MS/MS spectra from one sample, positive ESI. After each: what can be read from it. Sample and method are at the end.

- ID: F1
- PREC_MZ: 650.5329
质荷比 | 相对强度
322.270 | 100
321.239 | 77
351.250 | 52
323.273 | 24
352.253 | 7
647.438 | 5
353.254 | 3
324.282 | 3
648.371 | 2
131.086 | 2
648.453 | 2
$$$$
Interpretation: Formula candidates: C39H72NO6+ (76% of fragment height). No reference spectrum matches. Elutes at 8.8 min.

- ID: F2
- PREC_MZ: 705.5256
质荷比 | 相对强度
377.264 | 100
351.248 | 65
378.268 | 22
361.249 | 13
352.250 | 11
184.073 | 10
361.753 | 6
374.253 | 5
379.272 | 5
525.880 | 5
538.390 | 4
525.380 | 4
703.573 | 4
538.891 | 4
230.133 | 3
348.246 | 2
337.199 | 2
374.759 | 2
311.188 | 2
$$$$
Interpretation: Tentatively the lipid MG 18:3 (C21H36O4, [2M+H]+). This ion alone may not settle the call. Elutes at 8.9 min.
Peak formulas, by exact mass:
377.264: C23H37O4+
361.249: C26H33O+
351.248: C21H35O4+

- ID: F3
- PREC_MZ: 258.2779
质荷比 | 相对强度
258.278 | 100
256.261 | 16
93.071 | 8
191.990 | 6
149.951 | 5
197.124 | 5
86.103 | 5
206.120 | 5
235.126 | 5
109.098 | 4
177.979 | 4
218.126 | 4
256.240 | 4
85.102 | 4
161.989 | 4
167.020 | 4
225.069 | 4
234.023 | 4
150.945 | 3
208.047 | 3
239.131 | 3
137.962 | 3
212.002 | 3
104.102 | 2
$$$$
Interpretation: Ion formula probably C16H36NO+. Elutes at 9.3 min.

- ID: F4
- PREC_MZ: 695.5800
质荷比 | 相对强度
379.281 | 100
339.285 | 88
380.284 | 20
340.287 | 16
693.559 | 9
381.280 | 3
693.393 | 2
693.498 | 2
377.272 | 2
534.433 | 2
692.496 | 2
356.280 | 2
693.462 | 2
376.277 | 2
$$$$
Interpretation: Ion formula probably C42H79O7+. This ion alone may not settle the call. Elutes at 10.1 min.
Peak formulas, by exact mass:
379.281: C23H39O4+
339.285: C21H39O3+

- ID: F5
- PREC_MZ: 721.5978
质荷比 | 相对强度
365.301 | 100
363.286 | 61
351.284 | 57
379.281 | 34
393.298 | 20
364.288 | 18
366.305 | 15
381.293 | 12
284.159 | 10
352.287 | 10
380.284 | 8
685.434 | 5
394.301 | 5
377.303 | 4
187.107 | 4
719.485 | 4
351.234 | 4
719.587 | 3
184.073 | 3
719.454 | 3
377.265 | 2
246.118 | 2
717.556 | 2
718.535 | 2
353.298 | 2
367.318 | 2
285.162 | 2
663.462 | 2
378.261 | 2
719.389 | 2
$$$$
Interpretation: Ion formula probably C42H82NaO7+. This ion alone may not settle the call. Elutes at 10.4 min.
Peak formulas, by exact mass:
381.293: C21H42NaO4+
351.284: C20H40NaO3+

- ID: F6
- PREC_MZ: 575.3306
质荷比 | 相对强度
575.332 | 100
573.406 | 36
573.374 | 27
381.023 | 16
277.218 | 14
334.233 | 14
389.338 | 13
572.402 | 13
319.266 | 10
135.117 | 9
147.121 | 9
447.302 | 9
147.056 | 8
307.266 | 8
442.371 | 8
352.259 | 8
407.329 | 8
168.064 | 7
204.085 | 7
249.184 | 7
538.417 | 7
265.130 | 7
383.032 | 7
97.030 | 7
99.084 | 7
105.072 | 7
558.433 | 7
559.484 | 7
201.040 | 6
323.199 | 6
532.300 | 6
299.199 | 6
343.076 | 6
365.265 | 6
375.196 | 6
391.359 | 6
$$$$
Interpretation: Fragments with one fitting formula: 135.117 C10H15+, 97.030 C5H5O2+. No confident formula. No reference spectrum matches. Elutes at 10.8 min.

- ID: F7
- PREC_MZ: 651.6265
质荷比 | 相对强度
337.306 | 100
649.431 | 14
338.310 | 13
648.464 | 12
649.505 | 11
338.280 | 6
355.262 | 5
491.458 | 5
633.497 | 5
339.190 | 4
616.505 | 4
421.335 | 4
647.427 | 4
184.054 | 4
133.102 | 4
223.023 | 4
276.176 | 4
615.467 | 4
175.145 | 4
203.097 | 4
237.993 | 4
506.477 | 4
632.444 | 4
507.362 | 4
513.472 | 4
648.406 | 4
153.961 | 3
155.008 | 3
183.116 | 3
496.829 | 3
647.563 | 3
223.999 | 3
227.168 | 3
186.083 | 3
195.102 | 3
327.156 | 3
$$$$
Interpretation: Formula candidates: C42H83O4+ (27% of fragment height). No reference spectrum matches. Elutes at 11.2 min.

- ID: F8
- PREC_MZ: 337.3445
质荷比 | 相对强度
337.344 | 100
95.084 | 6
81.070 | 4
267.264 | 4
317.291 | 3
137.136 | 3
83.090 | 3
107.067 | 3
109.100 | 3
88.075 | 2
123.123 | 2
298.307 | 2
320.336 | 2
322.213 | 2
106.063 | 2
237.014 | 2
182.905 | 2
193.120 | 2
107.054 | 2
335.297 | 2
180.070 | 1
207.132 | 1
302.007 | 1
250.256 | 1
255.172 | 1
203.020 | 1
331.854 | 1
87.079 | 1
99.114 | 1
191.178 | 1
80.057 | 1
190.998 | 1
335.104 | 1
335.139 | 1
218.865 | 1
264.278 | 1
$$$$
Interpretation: Ion formula probably C23H45O+. This ion alone may not settle the call. Elutes at 12.0 min.

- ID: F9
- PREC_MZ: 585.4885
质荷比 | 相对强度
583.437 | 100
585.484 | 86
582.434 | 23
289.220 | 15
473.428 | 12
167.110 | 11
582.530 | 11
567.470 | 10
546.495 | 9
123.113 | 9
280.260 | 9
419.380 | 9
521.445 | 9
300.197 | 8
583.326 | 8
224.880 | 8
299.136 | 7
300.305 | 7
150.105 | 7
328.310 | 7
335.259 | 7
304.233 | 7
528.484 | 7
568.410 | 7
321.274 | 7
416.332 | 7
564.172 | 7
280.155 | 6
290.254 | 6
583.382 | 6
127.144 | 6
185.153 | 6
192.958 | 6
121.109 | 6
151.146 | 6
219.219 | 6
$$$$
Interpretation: Ion formula probably C38H65O4+. A better scan would help confirm this. Much of the strong signal is not assigned to this ion. Elutes at 12.2 min.

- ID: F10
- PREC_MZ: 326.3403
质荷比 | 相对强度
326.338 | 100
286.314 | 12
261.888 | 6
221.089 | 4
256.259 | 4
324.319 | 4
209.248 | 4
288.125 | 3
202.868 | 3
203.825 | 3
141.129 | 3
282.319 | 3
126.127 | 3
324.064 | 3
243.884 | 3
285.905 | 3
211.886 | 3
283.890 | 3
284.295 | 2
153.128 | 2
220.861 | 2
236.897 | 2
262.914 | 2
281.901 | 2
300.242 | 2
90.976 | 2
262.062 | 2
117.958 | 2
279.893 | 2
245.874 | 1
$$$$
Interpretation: Ion formula probably C21H44NO+. Possibly formed in the source. Elutes at 12.5 min.

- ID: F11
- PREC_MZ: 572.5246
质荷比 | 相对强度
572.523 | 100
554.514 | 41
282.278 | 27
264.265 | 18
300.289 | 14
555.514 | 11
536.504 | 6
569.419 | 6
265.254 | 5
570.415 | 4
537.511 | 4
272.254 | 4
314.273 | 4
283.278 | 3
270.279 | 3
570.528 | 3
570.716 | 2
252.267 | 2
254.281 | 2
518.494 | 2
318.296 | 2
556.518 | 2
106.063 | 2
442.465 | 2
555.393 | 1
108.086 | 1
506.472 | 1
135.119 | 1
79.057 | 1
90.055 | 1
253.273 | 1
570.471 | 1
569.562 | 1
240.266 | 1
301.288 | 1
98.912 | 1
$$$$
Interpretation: Tentatively the lipid Cer 34:0;O4 (C34H69NO5, [M+H]+). Elutes at 12.7 min.
Peak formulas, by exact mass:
572.523: C34H70NO5+ (precursor)
554.514: C34H68NO4+ (H2O lost)
536.504: C34H66NO3+ (2 H2O lost)
518.494: C34H64NO2+ (3 H2O lost)
300.289: C18H38NO2+
282.278: C18H36NO+
270.279: C17H36NO+
265.254: C18H33O+
264.265: C18H34N+
252.267: C17H34N+

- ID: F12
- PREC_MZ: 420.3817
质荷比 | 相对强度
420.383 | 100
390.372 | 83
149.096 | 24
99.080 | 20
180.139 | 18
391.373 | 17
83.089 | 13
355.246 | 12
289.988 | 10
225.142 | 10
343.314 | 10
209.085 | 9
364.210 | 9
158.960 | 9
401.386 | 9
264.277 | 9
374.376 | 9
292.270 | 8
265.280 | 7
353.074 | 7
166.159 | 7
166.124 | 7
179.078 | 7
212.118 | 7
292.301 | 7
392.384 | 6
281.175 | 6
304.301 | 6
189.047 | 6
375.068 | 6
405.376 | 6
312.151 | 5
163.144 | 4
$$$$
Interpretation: Ion formula probably C27H50NO2+. Elutes at 13.0 min.
Peak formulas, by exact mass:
420.383: C27H50NO2+ (precursor)
392.384: C26H50NO+ (CO lost)
390.372: C26H48NO+ (CH2O lost)
374.376: C26H48N+ (CH2O2 lost)
304.301: C21H38N+
292.301: C20H38N+
180.139: C11H18NO+
166.159: C11H20N+
166.124: C10H16NO+
149.096: C10H13O+
99.080: C6H11O+
Ranked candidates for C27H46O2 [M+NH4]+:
7alpha-Hydroxycholesterol, CC(C)CCCC(C)C1CCC2C3C(O)C=C4CC(O)CCC4(C)C3CCC12C: 0.10
cholest-5-ene-3beta,24-diol, CC(C)C(O)CCC(C)C1CCC2C3CC=C4CC(O)CCC4(C)C3CCC12C: 0.07
25-Hydroxycholesterol, CC(CCCC(C)(C)O)C1CCC2C3CC=C4CC(O)CCC4(C)C3CCC12C: 0.04
other: 0.79

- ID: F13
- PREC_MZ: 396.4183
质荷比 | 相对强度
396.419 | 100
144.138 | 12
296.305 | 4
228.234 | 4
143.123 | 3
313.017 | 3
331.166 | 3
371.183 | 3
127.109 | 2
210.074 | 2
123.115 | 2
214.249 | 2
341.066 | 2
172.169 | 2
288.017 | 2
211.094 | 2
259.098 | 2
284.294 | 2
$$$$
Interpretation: Ion formula probably C26H54NO+. Elutes at 13.1 min.

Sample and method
Source: Mus musculus
Acquired on: maXis
Preparation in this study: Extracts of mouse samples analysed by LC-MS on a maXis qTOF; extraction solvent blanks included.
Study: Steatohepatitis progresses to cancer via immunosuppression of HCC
